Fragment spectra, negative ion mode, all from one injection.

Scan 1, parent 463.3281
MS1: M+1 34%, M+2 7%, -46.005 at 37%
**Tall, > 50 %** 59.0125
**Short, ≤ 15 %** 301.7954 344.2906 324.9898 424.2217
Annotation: Tentative composition C24H47O8-. A better scan would help confirm this. Observed at 261 s. CE 40.

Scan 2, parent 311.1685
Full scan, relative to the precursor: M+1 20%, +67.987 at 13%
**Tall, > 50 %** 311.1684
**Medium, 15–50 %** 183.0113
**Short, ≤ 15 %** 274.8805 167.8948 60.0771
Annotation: C17H27O3S-; most likely C17H28O3S as [M-H]-. No structure assigned. Observed at 262 s. CE 40.
Assigned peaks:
m/z 311.1684 precursor
m/z 183.0113 C8H7O3S-
Candidates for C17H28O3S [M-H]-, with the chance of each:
C11-LAS, CCCCCCC(CCCC)c1ccc(S(=O)(=O)O)cc1 18%
4-undecan-3-ylbenzenesulfonic acid, CCCCCCCCC(CC)c1ccc(S(=O)(=O)O)cc1 11%
4-undecylbenzenesulfonic acid, CCCCCCCCCCCc1ccc(S(=O)(=O)O)cc1 4%
other 67%

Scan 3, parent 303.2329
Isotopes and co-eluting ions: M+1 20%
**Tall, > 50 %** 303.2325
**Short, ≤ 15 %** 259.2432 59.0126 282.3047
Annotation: C20H31O2-; most likely C20H32O2 as [M-H]-. No structure assigned. Observed at 263 s. CE 40.

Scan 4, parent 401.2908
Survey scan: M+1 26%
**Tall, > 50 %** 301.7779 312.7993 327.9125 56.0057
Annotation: Tentative composition C22H41O6-. Much of the strong signal is not assigned to this ion. Observed at 264 s. CE 40.

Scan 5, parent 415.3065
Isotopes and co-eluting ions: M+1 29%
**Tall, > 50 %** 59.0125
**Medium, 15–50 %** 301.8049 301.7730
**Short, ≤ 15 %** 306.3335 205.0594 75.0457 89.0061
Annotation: Tentative composition C23H43O6-. A better scan would help confirm this. Observed at 264 s. CE 40.

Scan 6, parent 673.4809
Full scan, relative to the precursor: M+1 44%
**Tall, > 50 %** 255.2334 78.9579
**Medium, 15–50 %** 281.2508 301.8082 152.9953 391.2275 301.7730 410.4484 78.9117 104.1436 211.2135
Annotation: Composition C37H70O8P-; not identified further. Observed at 264 s. CE 40.

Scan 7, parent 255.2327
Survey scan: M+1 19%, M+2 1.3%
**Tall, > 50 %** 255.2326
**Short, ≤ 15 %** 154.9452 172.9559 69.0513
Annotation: Tentative composition C16H31O2-. A better scan would help confirm this. Observed at 265 s. CE 40.

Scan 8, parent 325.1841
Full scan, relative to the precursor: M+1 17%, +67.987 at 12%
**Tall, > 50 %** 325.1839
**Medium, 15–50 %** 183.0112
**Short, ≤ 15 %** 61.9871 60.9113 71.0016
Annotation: Composition C18H29O3S-; not identified further. Likely class: Benzene and substituted derivatives. A better scan would help confirm this. Observed at 265 s. CE 40.
Assigned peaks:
m/z 325.1839 precursor
m/z 183.0112 C8H7O3S-

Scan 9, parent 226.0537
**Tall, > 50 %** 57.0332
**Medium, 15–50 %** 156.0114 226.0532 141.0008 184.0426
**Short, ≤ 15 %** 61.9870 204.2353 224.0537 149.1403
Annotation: Tentative composition C10H12NO3S-. A better scan would help confirm this. Observed at 265 s. CE 40.

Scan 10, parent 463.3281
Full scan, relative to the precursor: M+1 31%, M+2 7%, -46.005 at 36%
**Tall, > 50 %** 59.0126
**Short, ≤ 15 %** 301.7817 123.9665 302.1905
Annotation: Tentative composition C24H47O8-. A better scan would help confirm this. Observed at 265 s. CE 40.

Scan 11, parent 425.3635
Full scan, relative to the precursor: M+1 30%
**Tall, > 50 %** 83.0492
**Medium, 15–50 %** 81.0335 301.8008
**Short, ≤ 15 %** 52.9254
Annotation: Tentative composition C26H49O4-. Observed at 266 s. CE 40.

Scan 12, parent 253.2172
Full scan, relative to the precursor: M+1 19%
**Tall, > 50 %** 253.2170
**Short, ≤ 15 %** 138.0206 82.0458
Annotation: Tentative composition C16H29O2-. A better scan would help confirm this. Observed at 266 s. CE 40.

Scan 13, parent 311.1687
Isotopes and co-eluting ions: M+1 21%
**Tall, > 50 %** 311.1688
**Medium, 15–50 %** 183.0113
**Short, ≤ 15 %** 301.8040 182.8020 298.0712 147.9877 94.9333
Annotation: [M-H]- of C17H28O3S; a weak lead is C11-LAS, CCCCCCC(CCCC)c1ccc(S(=O)(=O)O)cc1 or something close to it. Observed at 267 s. CE 40.
Assigned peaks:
m/z 311.1688 precursor
m/z 183.0113 C8H7O3S-
Candidates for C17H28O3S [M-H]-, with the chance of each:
C11-LAS, CCCCCCC(CCCC)c1ccc(S(=O)(=O)O)cc1 31%
4-undecan-3-ylbenzenesulfonic acid, CCCCCCCCC(CC)c1ccc(S(=O)(=O)O)cc1 12%
4-undecylbenzenesulfonic acid, CCCCCCCCCCCc1ccc(S(=O)(=O)O)cc1 5%
other 52%

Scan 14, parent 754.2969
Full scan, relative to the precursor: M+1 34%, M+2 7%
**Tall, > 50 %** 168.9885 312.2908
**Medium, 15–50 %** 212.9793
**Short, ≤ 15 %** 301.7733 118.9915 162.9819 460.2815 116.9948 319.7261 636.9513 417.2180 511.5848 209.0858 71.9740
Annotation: Not annotated. Observed at 267 s. CE 40.

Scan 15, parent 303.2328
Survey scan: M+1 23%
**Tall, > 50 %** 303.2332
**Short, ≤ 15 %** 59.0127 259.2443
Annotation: Composition C20H31O2-; not identified further. Observed at 267 s. CE 40.

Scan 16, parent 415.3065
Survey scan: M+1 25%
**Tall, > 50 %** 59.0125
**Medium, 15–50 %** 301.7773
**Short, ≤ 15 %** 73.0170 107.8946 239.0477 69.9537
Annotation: Tentative composition C23H43O6-. Observed at 268 s. CE 40.

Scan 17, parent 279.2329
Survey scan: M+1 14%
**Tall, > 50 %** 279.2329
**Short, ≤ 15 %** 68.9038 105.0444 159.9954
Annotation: Tentative composition C18H31O2-. Observed at 269 s. CE 40.

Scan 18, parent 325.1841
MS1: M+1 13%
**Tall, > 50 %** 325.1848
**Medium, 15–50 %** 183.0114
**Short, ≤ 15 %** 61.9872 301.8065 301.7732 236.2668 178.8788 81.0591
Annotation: Composition C18H29O3S-; not identified further. Likely class: Benzene and substituted derivatives. A better scan would help confirm this. Observed at 269 s. CE 40.
Assigned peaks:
m/z 325.1848 precursor
m/z 183.0114 C8H7O3S-

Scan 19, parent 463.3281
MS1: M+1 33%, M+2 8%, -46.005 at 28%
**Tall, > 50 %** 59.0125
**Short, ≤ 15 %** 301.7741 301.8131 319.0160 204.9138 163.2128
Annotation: Tentative composition C24H47O8-. A better scan would help confirm this. Observed at 269 s. CE 40.

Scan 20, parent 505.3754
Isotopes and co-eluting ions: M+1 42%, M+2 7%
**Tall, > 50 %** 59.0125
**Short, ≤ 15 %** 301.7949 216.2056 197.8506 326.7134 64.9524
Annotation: Ranked ion formulas (unconfirmed): C28H49N4O4- (46% of fragment height). Observed at 270 s. CE 40.

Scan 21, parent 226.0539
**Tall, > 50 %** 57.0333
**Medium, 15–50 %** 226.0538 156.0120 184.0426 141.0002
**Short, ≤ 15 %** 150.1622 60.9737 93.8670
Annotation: Composition C10H12NO3S-; not identified further. Observed at 270 s. CE 40.

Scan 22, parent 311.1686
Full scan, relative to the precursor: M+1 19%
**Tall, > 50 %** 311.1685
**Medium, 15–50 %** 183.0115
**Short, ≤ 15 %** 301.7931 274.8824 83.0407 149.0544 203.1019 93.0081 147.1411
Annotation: Tentative composition C17H27O3S-. Observed at 271 s. CE 40.
Assigned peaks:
m/z 311.1685 precursor
m/z 183.0115 C8H7O3S-
Candidates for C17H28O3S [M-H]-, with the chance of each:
C11-LAS, CCCCCCC(CCCC)c1ccc(S(=O)(=O)O)cc1 23%
4-undecan-3-ylbenzenesulfonic acid, CCCCCCCCC(CC)c1ccc(S(=O)(=O)O)cc1 13%
4-undecylbenzenesulfonic acid, CCCCCCCCCCCc1ccc(S(=O)(=O)O)cc1 5%
other 59%

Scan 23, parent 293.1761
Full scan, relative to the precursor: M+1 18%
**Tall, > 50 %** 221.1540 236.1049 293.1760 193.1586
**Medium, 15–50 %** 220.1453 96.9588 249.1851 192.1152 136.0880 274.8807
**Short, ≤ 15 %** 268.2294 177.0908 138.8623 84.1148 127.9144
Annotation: Tentative composition C17H25O4-. The call may need more than this one scan. Observed at 272 s. CE 40.
Assigned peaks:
m/z 293.1760 precursor
m/z 249.1851 C16H25O2- (CO2 lost)
m/z 236.1049 C13H16O4-•
m/z 221.1540 C14H21O2- (C3H4O2 lost)
m/z 192.1152 C12H16O2-•

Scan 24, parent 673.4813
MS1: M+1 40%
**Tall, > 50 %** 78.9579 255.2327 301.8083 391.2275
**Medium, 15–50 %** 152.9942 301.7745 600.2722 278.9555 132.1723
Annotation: Composition C37H70O8P-; not identified further. Much of the strong signal is not assigned to this ion. Observed at 273 s. CE 40.

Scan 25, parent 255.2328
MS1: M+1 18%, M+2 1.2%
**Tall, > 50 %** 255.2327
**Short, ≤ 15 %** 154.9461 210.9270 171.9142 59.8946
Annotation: Tentative composition C16H31O2-. Possibly formed in the source. Observed at 273 s. CE 40.

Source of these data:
MS platform: Thermo Q Exactive HF hybrid Orbitrap
Study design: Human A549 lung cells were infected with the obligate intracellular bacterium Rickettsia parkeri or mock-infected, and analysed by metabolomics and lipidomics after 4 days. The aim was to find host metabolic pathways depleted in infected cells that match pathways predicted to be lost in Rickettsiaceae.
Run type: blank
Project: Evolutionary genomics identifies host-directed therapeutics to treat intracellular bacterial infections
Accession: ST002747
